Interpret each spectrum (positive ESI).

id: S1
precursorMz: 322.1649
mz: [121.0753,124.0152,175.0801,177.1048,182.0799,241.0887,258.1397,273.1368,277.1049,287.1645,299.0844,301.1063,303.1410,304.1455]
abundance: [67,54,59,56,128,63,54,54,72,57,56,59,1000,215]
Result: Ion formula probably C17H24NO5+. RT 2.0 min.

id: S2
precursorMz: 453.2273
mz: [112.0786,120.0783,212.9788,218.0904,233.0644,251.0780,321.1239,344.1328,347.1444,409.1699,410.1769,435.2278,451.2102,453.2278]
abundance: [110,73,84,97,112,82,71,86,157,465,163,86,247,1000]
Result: No confident formula. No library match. RT 2.5 min.

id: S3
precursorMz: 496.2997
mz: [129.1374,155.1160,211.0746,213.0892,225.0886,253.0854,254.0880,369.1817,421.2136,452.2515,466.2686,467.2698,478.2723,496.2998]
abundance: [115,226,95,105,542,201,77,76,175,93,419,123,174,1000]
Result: Fragments with one fitting formula: 129.1374 C7H17N2+. No confident formula. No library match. RT 2.7 min.

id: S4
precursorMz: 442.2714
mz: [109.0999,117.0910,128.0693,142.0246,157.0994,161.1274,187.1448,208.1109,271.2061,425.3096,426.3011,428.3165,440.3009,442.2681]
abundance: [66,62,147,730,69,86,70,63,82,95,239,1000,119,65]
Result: Fragments with one fitting formula: 157.0994 C12H13+, 117.0910 C6H13O2+, 109.0999 C8H13+. No confident formula. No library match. RT 4.0 min.

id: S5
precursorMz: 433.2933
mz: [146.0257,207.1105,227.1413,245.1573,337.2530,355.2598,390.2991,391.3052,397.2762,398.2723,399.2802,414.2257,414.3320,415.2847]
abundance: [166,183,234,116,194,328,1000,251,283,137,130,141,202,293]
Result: Ion formula probably C26H41O5+. Some main peaks are unassigned, so the spectrum may be mixed. RT 4.0 min.

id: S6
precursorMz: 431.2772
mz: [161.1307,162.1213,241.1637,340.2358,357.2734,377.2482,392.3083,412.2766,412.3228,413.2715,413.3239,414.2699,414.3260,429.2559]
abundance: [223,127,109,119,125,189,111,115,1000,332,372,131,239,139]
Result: Ion formula probably C26H39O5+. A better scan would help confirm this. Some main peaks are unassigned, so the spectrum may be mixed. RT 4.4 min.

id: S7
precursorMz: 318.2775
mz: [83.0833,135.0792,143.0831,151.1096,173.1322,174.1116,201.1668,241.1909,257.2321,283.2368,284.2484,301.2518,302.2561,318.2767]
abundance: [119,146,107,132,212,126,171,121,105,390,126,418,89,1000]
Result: Composition C21H36NO+; not identified further. RT 4.5 min.

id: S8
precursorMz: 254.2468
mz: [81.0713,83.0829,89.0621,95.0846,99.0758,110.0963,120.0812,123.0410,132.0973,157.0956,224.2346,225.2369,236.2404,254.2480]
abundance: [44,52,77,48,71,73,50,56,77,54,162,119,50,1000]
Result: Precursor loses CH2O to 224.2346. Fragments with one fitting formula: 110.0963 C7H12N+, 95.0846 C7H11+. No confident formula. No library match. RT 5.5 min.

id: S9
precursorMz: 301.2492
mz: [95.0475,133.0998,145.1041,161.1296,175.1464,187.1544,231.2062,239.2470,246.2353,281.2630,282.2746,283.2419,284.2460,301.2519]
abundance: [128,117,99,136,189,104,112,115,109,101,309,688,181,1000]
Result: Ion formula probably C21H33O+. A better scan would help confirm this. RT 5.6 min.

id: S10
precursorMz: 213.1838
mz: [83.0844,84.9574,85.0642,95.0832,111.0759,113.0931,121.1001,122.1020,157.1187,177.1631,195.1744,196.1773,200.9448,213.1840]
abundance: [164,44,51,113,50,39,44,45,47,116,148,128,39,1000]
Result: Likely formula C13H24O2 ([M+H]+, ion C13H25O2+). RT 5.7 min.

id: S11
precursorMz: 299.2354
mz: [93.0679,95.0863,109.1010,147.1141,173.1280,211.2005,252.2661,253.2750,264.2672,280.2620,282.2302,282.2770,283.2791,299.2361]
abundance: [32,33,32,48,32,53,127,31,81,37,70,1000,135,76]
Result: Ion formula probably C21H31O+. Another ion of the same compound would help confirm this. Some main peaks are unassigned, so the spectrum may be mixed. RT 5.9 min.

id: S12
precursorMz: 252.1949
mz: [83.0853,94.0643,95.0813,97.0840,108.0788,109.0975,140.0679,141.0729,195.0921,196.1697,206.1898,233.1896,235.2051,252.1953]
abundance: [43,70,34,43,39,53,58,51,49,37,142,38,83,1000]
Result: Composition C15H26NO2+; not identified further. RT 6.1 min.

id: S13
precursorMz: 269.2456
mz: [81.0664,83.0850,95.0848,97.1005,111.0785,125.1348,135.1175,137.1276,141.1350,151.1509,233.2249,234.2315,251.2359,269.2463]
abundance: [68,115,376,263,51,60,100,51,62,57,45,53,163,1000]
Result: A weak lead: FA 17:1, C17H32O2, [M+H]+. Confidence 0.54. RT 6.7 min.
Peaks:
  269.2463: C17H33O2+ precursor
  251.2359: C17H31O+ (H2O lost)
  233.2249: C17H29+ (2 H2O lost)
  111.0785: C7H11O+ (C10H22O lost)
  97.1005: C7H13+ (C10H20O2 lost)
  95.0848: C7H11+ (C10H22O2 lost)
  83.0850: C6H11+ (C11H22O2 lost)

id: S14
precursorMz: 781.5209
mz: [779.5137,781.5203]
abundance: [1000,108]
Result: Ion formula probably C38H78NaO14+. Another ion of the same compound would help confirm this. RT 6.8 min.

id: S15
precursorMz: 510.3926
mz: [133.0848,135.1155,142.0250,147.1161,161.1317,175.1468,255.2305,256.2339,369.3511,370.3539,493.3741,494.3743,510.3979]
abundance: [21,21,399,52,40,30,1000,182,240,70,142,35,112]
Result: Ion formula probably C26H57NO6P+. A better scan would help confirm this. Confidence 0.70. RT 7.0 min.
Peaks:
  255.2305: C16H31O2+
  161.1317: C12H17+
  147.1161: C11H15+
  142.0250: C2H9NO4P+

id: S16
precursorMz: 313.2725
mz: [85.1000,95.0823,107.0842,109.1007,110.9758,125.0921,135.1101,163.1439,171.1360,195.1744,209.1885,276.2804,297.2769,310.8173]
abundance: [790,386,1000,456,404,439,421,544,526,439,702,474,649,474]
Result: Ion formula probably C19H37O3+. RT 7.0 min.

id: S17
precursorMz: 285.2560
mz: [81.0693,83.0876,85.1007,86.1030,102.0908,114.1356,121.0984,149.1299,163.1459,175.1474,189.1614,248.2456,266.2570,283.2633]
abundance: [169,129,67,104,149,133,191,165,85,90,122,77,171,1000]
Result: Fragments with one fitting formula: 85.1007 C6H13+, 81.0693 C6H9+. No confident formula. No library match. RT 7.7 min.

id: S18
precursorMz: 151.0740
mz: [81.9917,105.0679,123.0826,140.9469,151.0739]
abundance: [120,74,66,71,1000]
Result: Composition C9H11O2+; not identified further. A better scan would help confirm this. RT 7.8 min.

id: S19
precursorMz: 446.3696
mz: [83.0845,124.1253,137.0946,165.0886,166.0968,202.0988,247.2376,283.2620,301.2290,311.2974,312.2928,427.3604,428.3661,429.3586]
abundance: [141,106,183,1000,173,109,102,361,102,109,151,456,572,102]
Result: Ion formula probably C29H49O3+. The selected precursor is its M+1 isotope peak. Confidence 0.64. RT 8.1 min.

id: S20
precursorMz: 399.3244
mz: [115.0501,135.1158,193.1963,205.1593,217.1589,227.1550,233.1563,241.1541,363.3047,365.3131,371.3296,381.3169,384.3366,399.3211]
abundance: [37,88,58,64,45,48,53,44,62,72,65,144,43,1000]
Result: Ion formula probably C27H43O2+. RT 8.4 min.

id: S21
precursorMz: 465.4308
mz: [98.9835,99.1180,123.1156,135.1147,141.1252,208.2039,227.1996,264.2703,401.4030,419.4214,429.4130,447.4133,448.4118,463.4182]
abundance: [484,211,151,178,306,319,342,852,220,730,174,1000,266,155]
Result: Ion formula probably C30H57O3+. RT 8.8 min.

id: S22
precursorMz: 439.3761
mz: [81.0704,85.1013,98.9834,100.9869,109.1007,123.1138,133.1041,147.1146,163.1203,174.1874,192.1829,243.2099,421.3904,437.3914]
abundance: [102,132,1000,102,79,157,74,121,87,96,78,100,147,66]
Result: Ion formula probably C27H51O4+. A better scan would help confirm this. Some main peaks are unassigned, so the spectrum may be mixed. RT 8.9 min.

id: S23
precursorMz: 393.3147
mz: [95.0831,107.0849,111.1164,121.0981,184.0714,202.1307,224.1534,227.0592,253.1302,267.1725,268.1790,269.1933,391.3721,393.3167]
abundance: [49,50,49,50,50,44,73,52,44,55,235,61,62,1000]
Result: Formula candidates: C28H41O+ 0.62. Assuming C28H41O+: main product ions: 267.1725 C19H23O+, 111.1164 C8H15+, 107.0849 C8H11+. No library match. RT 9.0 min.

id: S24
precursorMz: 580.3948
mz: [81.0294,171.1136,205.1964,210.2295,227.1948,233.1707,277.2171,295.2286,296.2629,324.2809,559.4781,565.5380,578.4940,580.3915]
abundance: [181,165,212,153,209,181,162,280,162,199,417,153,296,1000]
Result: No confident formula. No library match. RT 9.1 min.

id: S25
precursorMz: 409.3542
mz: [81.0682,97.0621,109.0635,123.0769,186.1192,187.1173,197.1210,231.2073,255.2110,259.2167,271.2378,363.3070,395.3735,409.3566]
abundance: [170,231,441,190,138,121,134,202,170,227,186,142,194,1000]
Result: No confident formula. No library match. RT 9.9 min.

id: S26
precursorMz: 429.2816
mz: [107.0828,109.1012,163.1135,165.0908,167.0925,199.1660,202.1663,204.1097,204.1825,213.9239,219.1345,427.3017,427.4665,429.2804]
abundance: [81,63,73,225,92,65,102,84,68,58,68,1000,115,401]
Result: Fragments with one fitting formula: 165.0908 C10H13O2+, 109.1012 C8H13+. No confident formula. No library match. RT 10.1 min.

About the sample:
Sample origin: Homo sapiens
Mass spectrometer: maXis
Study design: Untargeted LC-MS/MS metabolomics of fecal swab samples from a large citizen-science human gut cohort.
This injection: clinical group: unhealthy (not otherwise specified); extract: 90% ethanol, resuspended in 50% methanol; material: feces
Title: AmericanGut3K dataset
Keywords: Fecal
